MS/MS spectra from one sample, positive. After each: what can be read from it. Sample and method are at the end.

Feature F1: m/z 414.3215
(397.296,0.076)(C23H41O5+ (loss of NH3)) (271.154,1.000)(C14H23O5+) (209.117,0.118)(C12H17O3+) (183.102,0.094)(C10H15O3+) (165.091,0.448) (133.086,0.236) (121.065,0.676) (93.070,0.095)(C7H9+) (89.060,0.461) (85.101,0.199)(C6H13+)
What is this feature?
Ion C23H44NO5+, likely [M+NH4]+ of C23H40O5; structure open. Estimated probability 0.99. RT 10.8 min.
Ranked candidates for C23H40O5 [M+NH4]+: CCCCCCC(C)(C)c1ccc(OCCOCCOCCOCCO)cc1 (0.30); none of these (0.70)

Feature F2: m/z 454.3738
(437.347,0.142)(C23H49O7+ (loss of NH3)) (273.243,0.091) (229.216,0.158)(C14H29O2+) (177.112,0.116)(C8H17O4+) (141.164,0.082)(C10H21+) (133.086,0.333) (131.107,0.100)(C7H15O2+) (89.060,1.000)(C4H9O2+) (87.044,0.068)(C4H7O2+) (85.101,0.644)(C6H13+)
Identity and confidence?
[M+NH4]+ of C23H48O7; a weak lead is CCCCCCCCCCCOCCOCCOCCOCCOCCOCCO or something close to it. Likely class: Organooxygen compounds. Estimated probability 0.51. RT 10.8 min.

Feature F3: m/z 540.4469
(540.449,0.237)(C28H62NO8+ (precursor)) (273.243,0.292)(C16H33O3+) (229.216,0.350)(C14H29O2+) (227.201,0.449)(C14H27O2+) (167.107,0.284) (125.096,0.220) (109.065,0.203)(C7H9O+) (89.060,1.000) (85.101,0.551)(C6H13+) (85.065,0.273)(C5H9O+)
Best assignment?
Ion C28H62NO8+, likely [M+NH4]+ of C28H58O8; structure open. Likely class: Organooxygen compounds. A better scan would help confirm this. Estimated probability 0.90. RT 10.8 min.

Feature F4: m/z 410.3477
(393.321,0.221)(C21H45O6+ (loss of NH3)) (243.232,0.086) (229.216,0.145) (195.123,0.074)(C8H19O5+) (177.112,0.102) (141.164,0.070)(C10H21+) (133.086,0.203) (131.107,0.087)(C7H15O2+) (89.060,1.000) (85.101,0.704)(C6H13+)
What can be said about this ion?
[M+NH4]+ of C21H44O6; a weak lead is 2-[2-[2-[2-(2-undecoxyethoxy)ethoxy]ethoxy]ethoxy]ethanol, CCCCCCCCCCCOCCOCCOCCOCCOCCO or something close to it. Likely class: Organooxygen compounds. Estimated probability 0.51. RT 10.8 min.

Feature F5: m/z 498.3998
(229.216,0.163)(C14H29O2+) (183.102,0.102)(C10H15O3+) (177.112,0.123)(C8H17O4+) (167.107,0.151) (133.086,0.318) (125.096,0.123) (121.101,0.117) (89.060,1.000)(C4H9O2+) (85.101,0.523)(C6H13+) (85.065,0.137)(C5H9O+)
What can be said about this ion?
[M+NH4]+ of C25H52O8; a weak lead is CCCCCCCCCCCOCCOCCOCCOCCOCCOCCOCCO or something close to it. Likely class: Organooxygen compounds. Estimated probability 0.51. RT 10.8 min.

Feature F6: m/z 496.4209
(496.421,0.201)(C26H58NO7+ (precursor)) (451.363,0.200)(C24H51O7+ (loss of C2H7N)) (273.243,0.213) (229.216,0.507)(C14H29O2+) (227.201,0.650)(C14H27O2+) (167.107,0.096) (131.107,0.207)(C7H15O2+) (89.060,1.000) (85.101,0.521)(C6H13+) (85.065,0.132)(C5H9O+)
Best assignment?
[M+NH4]+ of C26H54O7; a weak lead is CCCCCCCCCCOCCOCCOCCOCCOCCOCCOCCCC or something close to it. Likely class: Organooxygen compounds. Estimated probability 0.51. RT 10.8 min.
Ranked candidates for C26H54O7 [M+NH4]+: CCCCCCCCCCOCCOCCOCCOCCOCCOCCOCCCC (0.27); none of these (0.73)

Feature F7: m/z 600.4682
(415.254,0.169)(C18H39O10+) (251.164,0.099)(C15H23O3+) (177.112,0.200)(C8H17O4+) (167.107,0.065) (133.086,0.653) (125.096,0.073) (89.060,1.000)(C4H9O2+) (87.044,0.077)(C4H7O2+) (85.101,0.179)(C6H13+) (85.065,0.090)(C5H9O+)
Annotation?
Likely Polidocanol, CCCCCCCCCCCCOCCOCCOCCOCCOCCOCCOCCOCCOCCO or a close isomer (C30H62O10, [M+NH4]+). Estimated probability 0.89. RT 10.9 min.
Ranked candidates for C30H62O10 [M+NH4]+: Polidocanol, CCCCCCCCCCCCOCCOCCOCCOCCOCCOCCOCCOCCOCCO (0.27); none of these (0.73)

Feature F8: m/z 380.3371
(363.311,0.298)(C20H43O5+ (loss of NH3)) (287.258,0.108)(C17H35O3+ (loss of C3H11NO2)) (247.227,0.256)(C14H31O3+) (229.216,0.115) (117.091,0.143)(C6H13O2+) (117.055,0.113)(C5H9O3+) (107.070,0.538)(C4H11O3+) (89.060,1.000) (87.044,0.061)(C4H7O2+) (85.101,0.329)(C6H13+)
Best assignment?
Likely 3,6,9,12-Tetraoxatetracosan-1-ol, CCCCCCCCCCCCOCCOCCOCCOCCO or a close isomer (C20H42O5, [M+NH4]+). Estimated probability 0.88. RT 10.9 min.
Ranked candidates for C20H42O5 [M+NH4]+: 3,6,9,12-Tetraoxatetracosan-1-ol, CCCCCCCCCCCCOCCOCCOCCOCCO (0.31); CCCCCCCCCCOCCOCCOCC(C)OCC(C)O (in silico) (0.07); none of these (0.62)

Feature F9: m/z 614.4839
(227.201,0.333)(C14H27O2+) (183.102,0.162)(C10H15O3+) (173.154,0.451)(C10H21O2+) (167.107,0.157) (133.086,0.358) (117.091,0.318)(C6H13O2+) (115.112,0.205)(C7H15O+) (89.060,1.000)(C4H9O2+) (85.101,0.503)(C6H13+) (85.065,0.275)(C5H9O+)
What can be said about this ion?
Ion C31H68NO10+, likely [M+NH4]+ of C31H64O10; structure open. Estimated probability 0.74. RT 10.9 min.
Ranked candidates for C31H64O10 [M+NH4]+: CCCCCCCCCCCCCOCCOCCOCCOCCOCCOCCOCCOCCOCCO (0.15); CCCCCCCOCCOCCOCCOCCOCCOCCOCCOCCOCCOCCCCCC (0.04); none of these (0.81)

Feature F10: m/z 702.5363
(229.217,0.219)(C14H29O2+) (183.102,0.107)(C10H15O3+) (177.112,0.106)(C8H17O4+) (167.107,0.101) (133.086,0.224) (117.091,0.128)(C6H13O2+) (111.081,0.095)(C7H11O+) (89.060,1.000)(C4H9O2+) (85.101,0.468)(C6H13+) (85.065,0.143)(C5H9O+)
What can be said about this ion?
Ion C35H76NO12+, likely [M+NH4]+ of C35H72O12; structure open. Estimated probability 0.74. RT 10.9 min.

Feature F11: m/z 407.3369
(229.217,0.062)(C14H29O2+) (141.164,0.064)(C10H21+) (131.107,0.110)(C7H15O2+) (103.075,0.083)(C5H11O2+) (99.117,0.060)(C7H15+) (89.060,1.000) (87.081,0.070)(C5H11O+) (87.044,0.111)(C4H7O2+) (85.101,0.824)(C6H13+) (83.086,0.086)(C6H11+)
Annotation?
[M+H]+ of C22H46O6; a weak lead is Laureth-5, CCCCCCCCCCCCOCCOCCOCCOCCOCCO or something close to it. Estimated probability 0.50. RT 10.9 min.

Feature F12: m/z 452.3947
(407.337,0.469)(C22H47O6+ (loss of C2H7N)) (287.258,0.170) (273.243,0.232) (243.232,0.359)(C15H31O2+) (229.217,0.303)(C14H29O2+) (227.201,0.198)(C14H27O2+) (131.107,0.240)(C7H15O2+) (103.075,0.187)(C5H11O2+) (89.060,1.000) (85.101,0.807)(C6H13+)
What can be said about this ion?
Ion C24H54NO6+, likely [M+NH4]+ of C24H50O6; structure open. Estimated probability 0.75. RT 10.9 min.

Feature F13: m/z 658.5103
(273.243,0.133)(C16H33O3+) (229.217,0.212)(C14H29O2+) (177.112,0.097)(C8H17O4+) (141.164,0.070)(C10H21+) (133.086,0.207) (131.107,0.083)(C7H15O2+) (117.091,0.171)(C6H13O2+) (89.060,1.000)(C4H9O2+) (87.044,0.104)(C4H7O2+) (85.101,0.578)(C6H13+)
What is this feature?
Ion formula probably C33H72NO11+. Estimated probability 0.56. RT 10.9 min.
Ranked candidates for C33H68O11 [M+NH4]+: C13-Alcohol-10-ethoxylate, CCCCCCCCCCCCCOCCOCCOCCOCCOCCOCCOCCOCCOCCOCCO (0.25); CC(C)CCCCCCCCCCOCCOCCOCCOCCOCCOCCOCCOCCOCCOCCO (0.03); none of these (0.72)

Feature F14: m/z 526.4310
(509.406,0.144)(C27H57O8+ (loss of NH3)) (327.202,0.129)(C14H31O8+) (229.216,0.086)(C14H29O2+) (227.201,0.112)(C14H27O2+) (177.113,0.176) (133.086,0.553) (125.096,0.069) (89.060,1.000) (85.101,0.337)(C6H13+) (85.065,0.068)(C5H9O+)
Best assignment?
Ion C27H60NO8+, likely [M+NH4]+ of C27H56O8; structure open. Likely class: Organooxygen compounds. Estimated probability 0.89. RT 10.9 min.
Ranked candidates for C27H56O8 [M+NH4]+: CCCCCCCCCCCCCOCCOCCOCCOCCOCCOCCOCCO (0.19); CCCCCCCCCCCC(C)OCCOCCOCCOCCOCCOCCOCCO (in silico) (0.10); none of these (0.71)

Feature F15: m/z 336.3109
(319.285,0.119)(C18H39O4+ (loss of NH3)) (243.232,0.321)(C15H31O2+ (loss of C3H11NO2)) (185.190,0.077) (151.097,0.147) (141.164,0.096)(C10H21+) (103.075,0.373)(C5H11O2+) (99.117,0.075)(C7H15+) (89.060,0.117) (87.081,0.217)(C5H11O+) (85.101,1.000)(C6H13+)
Which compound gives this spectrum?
[M+NH4]+ of C18H38O4; a weak lead is Triethylene Glycol Monododecyl Ether, CCCCCCCCCCCCOCCOCCOCCO or something close to it. Likely class: Organooxygen compounds. Estimated probability 0.60. RT 10.9 min.

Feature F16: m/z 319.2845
(243.232,0.054)(C15H31O2+ (loss of C3H8O2)) (185.190,0.032) (141.164,0.046)(C10H21+) (103.075,0.264)(C5H11O2+) (99.117,0.048)(C7H15+) (87.081,0.164)(C5H11O+) (85.101,1.000)(C6H13+) (83.086,0.054)(C6H11+)
What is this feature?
[M+H]+ of C18H38O4; a weak lead is Triethylene Glycol Monododecyl Ether, CCCCCCCCCCCCOCCOCCOCCO or something close to it. Likely class: Organooxygen compounds. Estimated probability 0.56. RT 10.9 min.

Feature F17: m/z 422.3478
(273.243,0.267)(C16H33O3+) (229.217,0.133)(C14H29O2+) (185.190,0.174)(C12H25O+) (141.164,0.180)(C10H21+) (133.086,0.133) (115.076,0.358)(C6H11O2+) (101.060,0.131)(C5H9O2+) (89.060,0.618) (87.044,0.179)(C4H7O2+) (85.101,1.000)(C6H13+)
What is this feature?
Ion C22H48NO6+, likely [M+NH4]+ of C22H44O6; structure open. Likely class: Carboxylic acids and derivatives. A better scan would help confirm this. Estimated probability 0.87. RT 10.9 min.
Ranked candidates for C22H44O6 [M+NH4]+: CCCCCCCCCCCCCOCCOCCOCCOCCOC=O (in silico) (0.11); none of these (0.89)

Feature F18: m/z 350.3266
(333.300,0.286)(C19H41O4+ (loss of NH3)) (243.232,0.063) (151.097,1.000) (133.086,0.252) (119.086,0.040) (107.070,0.054)(C4H11O3+) (103.076,0.046)(C5H11O2+) (89.060,0.740) (87.044,0.156)(C4H7O2+) (85.101,0.572)(C6H13+)
Annotation?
[M+NH4]+ of C19H40O4; a weak lead is 2-[2-(2-tridecoxyethoxy)ethoxy]ethanol, CCCCCCCCCCCCCOCCOCCOCCO or something close to it. Likely class: Organooxygen compounds. Estimated probability 0.56. RT 11.0 min.
Ranked candidates for C19H40O4 [M+NH4]+: 2-[2-(2-tridecoxyethoxy)ethoxy]ethanol, CCCCCCCCCCCCCOCCOCCOCCO (0.56); none of these (0.44)

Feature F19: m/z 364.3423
(319.286,0.067)(C18H39O4+ (loss of C2H7N)) (196.126,0.075) (195.123,0.114) (151.097,0.060) (134.089,0.092) (133.086,0.240) (90.063,0.226) (89.060,1.000) (86.105,0.082) (85.101,0.349)(C6H13+)
Which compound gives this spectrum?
Ion C20H46NO4+, likely [M+NH4]+ of C20H42O4; structure open. Likely class: Organooxygen compounds. A better scan would help confirm this. Estimated probability 0.86. RT 11.0 min.
Ranked candidates for C20H42O4 [M+NH4]+: 2-[2-(2-tetradecoxyethoxy)ethoxy]ethanol, CCCCCCCCCCCCCCOCCOCCOCCO (0.42); none of these (0.58)

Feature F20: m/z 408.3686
(408.367,0.350)(C22H50NO5+ (precursor)) (363.311,0.917)(C20H43O5+ (loss of C2H7N)) (195.123,0.416)(C8H19O5+) (177.113,0.104) (151.097,0.062) (133.086,0.408) (107.071,0.062)(C4H11O3+) (90.063,0.054) (89.060,1.000) (85.101,0.241)(C6H13+)
What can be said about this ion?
[M+NH4]+ of C22H46O5; a weak lead is 2-[2-[2-(2-tetradecoxyethoxy)ethoxy]ethoxy]ethanol, CCCCCCCCCCCCCCOCCOCCOCCOCCO or something close to it. Likely class: Organooxygen compounds. Estimated probability 0.58. RT 11.0 min.
Ranked candidates for C22H46O5 [M+NH4]+: 2-[2-[2-(2-tetradecoxyethoxy)ethoxy]ethoxy]ethanol, CCCCCCCCCCCCCCOCCOCCOCCOCCO (0.58); none of these (0.42)

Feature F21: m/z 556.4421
(177.113,0.114)(C8H17O4+) (167.107,0.123) (151.112,0.097) (133.086,0.385) (125.096,0.124) (109.065,0.099)(C7H9O+) (95.086,0.096)(C7H11+) (89.060,1.000)(C4H9O2+) (85.101,0.372)(C6H13+) (85.065,0.156)(C5H9O+)
Best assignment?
Ion C28H62NO9+, likely [M+NH4]+ of C28H58O9; structure open. Likely class: Organooxygen compounds. Estimated probability 0.90. RT 11.0 min.
Ranked candidates for C28H58O9 [M+NH4]+: Octaethylene glycol monododecyl ether, CCCCCCCCCCCCOCCOCCOCCOCCOCCOCCOCCOCCO (0.50); none of these (0.50)

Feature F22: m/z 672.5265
(229.216,0.266)(C14H29O2+) (173.154,0.937)(C10H21O2+) (167.107,0.163) (133.086,0.155) (117.091,0.513)(C6H13O2+) (115.112,0.428)(C7H15O+) (109.065,0.168)(C7H9O+) (89.060,1.000)(C4H9O2+) (85.101,0.442)(C6H13+) (85.065,0.271)(C5H9O+)
What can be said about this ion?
Ion C34H74NO11+, likely [M+NH4]+ of C34H70O11; structure open. Likely class: Organooxygen compounds. A better scan would help confirm this. Estimated probability 0.89. RT 11.0 min.
Ranked candidates for C34H70O11 [M+NH4]+: CCCCOC(C)COC(C)COC(C)COC(C)COC(C)COC(C)COC(C)COC(C)COC(C)COC(C)CO (0.14); CCCCOCC(C)OCC(C)OCC(C)OCC(C)OCC(C)OCC(C)OCC(C)OCC(C)OCC(C)OCC(C)O (in silico) (0.11); none of these (0.75)

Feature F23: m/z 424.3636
(407.337,0.190)(C22H47O6+ (loss of NH3)) (273.243,0.085) (239.149,0.132)(C10H23O6+) (229.217,0.072)(C14H29O2+) (141.164,0.078)(C10H21+) (133.086,0.355) (89.060,1.000) (87.044,0.082)(C4H7O2+) (85.101,0.652)(C6H13+) (83.086,0.080)(C6H11+)
Annotation?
Likely Laureth-5, CCCCCCCCCCCCOCCOCCOCCOCCOCCO or a close isomer (C22H46O6, [M+NH4]+). Likely class: Organooxygen compounds. Estimated probability 0.70. RT 11.1 min.

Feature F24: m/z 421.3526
(229.216,0.082)(C14H29O2+) (131.107,0.146)(C7H15O2+) (103.075,0.137)(C5H11O2+) (95.086,0.049)(C7H11+) (89.060,1.000) (87.081,0.068)(C5H11O+) (87.044,0.088)(C4H7O2+) (85.101,0.563)(C6H13+) (85.065,0.059)(C5H9O+) (83.086,0.075)(C6H11+)
What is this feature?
Ion C23H49O6+, likely [M+H]+ of C23H48O6; structure open. Likely class: Organooxygen compounds. Estimated probability 0.85. RT 11.1 min.

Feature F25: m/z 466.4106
(417.264,0.397) (399.253,0.595) (243.232,0.278)(C15H31O2+) (207.138,0.407)(C13H19O2+) (187.112,0.548) (151.112,0.269) (135.081,0.417) (125.096,0.430) (89.060,1.000) (85.101,0.555)(C6H13+)
Identity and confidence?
[M+NH4]+ of C25H52O6; a weak lead is CCCCCCCCCCCCCCCOCCOCCOCCOCCOCCO or something close to it. Likely class: Organooxygen compounds. A better scan would help confirm this. Estimated probability 0.51. RT 11.1 min.
Ranked candidates for C25H52O6 [M+NH4]+: CCCCCCCCCCCCCCCOCCOCCOCCOCCOCCO (0.20); none of these (0.80)

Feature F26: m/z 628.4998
(273.243,0.290)(C16H33O3+) (229.217,0.258)(C14H29O2+) (185.190,0.134)(C12H25O+) (167.107,0.122) (141.164,0.152)(C10H21+) (133.086,0.175) (117.091,0.230)(C6H13O2+) (89.060,1.000)(C4H9O2+) (85.101,0.833)(C6H13+) (85.065,0.183)(C5H9O+)
What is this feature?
[M+NH4]+ of C32H66O10; a weak lead is CCCCCCCCCCCCCCOCCOCCOCCOCCOCCOCCOCCOCCOCCO or something close to it. Likely class: Organooxygen compounds. A better scan would help confirm this. Estimated probability 0.51. RT 11.1 min.

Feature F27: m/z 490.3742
(305.269,0.533)(C17H37O4+) (243.233,0.172)(C15H31O2+) (183.102,0.159)(C10H15O3+) (169.086,0.941)(C9H13O3+) (151.076,1.000)(C9H11O2+) (125.060,0.468) (123.080,0.277) (109.065,0.182)(C7H9O+) (89.060,0.222) (85.101,0.321)(C6H13+)
Which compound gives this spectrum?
Ion C26H52NO7+, likely [M+NH4]+ of C26H48O7; structure open. A better scan would help confirm this. Estimated probability 0.90. RT 11.2 min.

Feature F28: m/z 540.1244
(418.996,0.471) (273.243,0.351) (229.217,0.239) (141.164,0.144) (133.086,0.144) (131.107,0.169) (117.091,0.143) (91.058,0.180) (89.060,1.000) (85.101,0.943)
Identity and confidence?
Reads as siloxane background ion. A better scan would help confirm this. Estimated probability 0.93. RT 11.2 min.

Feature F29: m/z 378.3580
(333.299,0.197)(C19H41O4+ (loss of C2H7N)) (271.263,0.094) (257.248,0.119) (133.086,0.184) (117.091,0.100)(C6H13O2+) (103.075,0.123)(C5H11O2+) (90.063,0.099) (89.060,0.682) (86.105,0.216) (85.101,1.000)(C6H13+)
Annotation?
[M+NH4]+ of C21H44O4; a weak lead is 2-[2-(2-pentadecoxyethoxy)ethoxy]ethanol, CCCCCCCCCCCCCCCOCCOCCOCCO or something close to it. Likely class: Organooxygen compounds. Estimated probability 0.51. RT 11.2 min.
Ranked candidates for C21H44O4 [M+NH4]+: 2-[2-(2-pentadecoxyethoxy)ethoxy]ethanol, CCCCCCCCCCCCCCCOCCOCCOCCO (0.28); none of these (0.72)

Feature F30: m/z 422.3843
(377.327,0.400)(C21H45O5+ (loss of C2H7N)) (166.123,0.362)(C10H16NO+) (149.096,0.309) (133.086,0.270) (125.096,0.342) (115.075,0.297)(C6H11O2+) (97.101,0.403)(C7H13+) (89.060,0.392) (85.101,0.336)(C6H13+) (85.065,1.000)(C5H9O+)
Identity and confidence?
Ion formula probably C23H52NO5+. Estimated probability 0.68. RT 11.2 min.

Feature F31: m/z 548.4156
(349.295,0.087)(C19H41O5+) (183.102,1.000)(C10H15O3+) (165.091,0.674) (147.081,0.197)(C10H11O+) (137.096,0.053) (123.081,0.261) (119.086,0.053)(C9H11+) (95.086,0.092)(C7H11+) (95.049,0.068)(C6H7O+) (93.070,0.075)(C7H9+)
What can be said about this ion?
Ion formula probably C27H59NNaO8+. This ion alone may not settle the call. Estimated probability 0.89. RT 11.2 min.

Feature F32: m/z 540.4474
(301.274,0.224) (257.248,0.268)(C16H33O2+) (213.222,0.124)(C14H29O+) (133.086,0.203) (131.107,0.150)(C7H15O2+) (117.091,0.175)(C6H13O2+) (111.117,0.118)(C8H15+) (97.101,0.150)(C7H13+) (89.060,1.000) (85.101,0.468)(C6H13+)
What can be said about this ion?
[M+NH4]+ of C28H58O8; a weak lead is CCCCCCCCCCCCCCOCCOCCOCCOCCOCCOCCOCCO or something close to it. Likely class: Organooxygen compounds. Estimated probability 0.52. RT 11.3 min.
Ranked candidates for C28H58O8 [M+NH4]+: CCCCCCCCCCCCCCOCCOCCOCCOCCOCCOCCOCCO (0.16); CCCCCCCCCCCCOCC(C)OCC(C)OCCOCCOCCOCCOCCO (0.06); none of these (0.78)

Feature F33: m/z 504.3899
(305.268,0.049)(C17H37O4+) (183.102,1.000)(C10H15O3+) (165.091,0.614) (147.081,0.162)(C10H11O+) (137.096,0.061) (123.081,0.195) (119.086,0.041)(C9H11+) (95.086,0.077)(C7H11+) (95.049,0.044)(C6H7O+) (93.070,0.063)(C7H9+)
What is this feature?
Ion formula probably C27H54NO7+. Estimated probability 0.72. RT 11.3 min.

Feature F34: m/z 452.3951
(435.368,0.252)(C24H51O6+ (loss of NH3)) (301.274,0.224) (243.232,0.475)(C15H31O2+) (151.097,0.267) (133.086,0.448) (117.091,0.254)(C6H13O2+) (103.075,0.446)(C5H11O2+) (89.060,0.900) (87.081,0.242)(C5H11O+) (85.101,1.000)(C6H13+)
Best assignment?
[M+NH4]+ of C24H50O6; a weak lead is CCCCCCCCCCCCCCOCCOCCOCCOCCOCCO or something close to it. Likely class: Organooxygen compounds. Estimated probability 0.52. RT 11.3 min.

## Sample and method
Source given for the study: environmental samples
Mass spectrometer: Q Exactive
Study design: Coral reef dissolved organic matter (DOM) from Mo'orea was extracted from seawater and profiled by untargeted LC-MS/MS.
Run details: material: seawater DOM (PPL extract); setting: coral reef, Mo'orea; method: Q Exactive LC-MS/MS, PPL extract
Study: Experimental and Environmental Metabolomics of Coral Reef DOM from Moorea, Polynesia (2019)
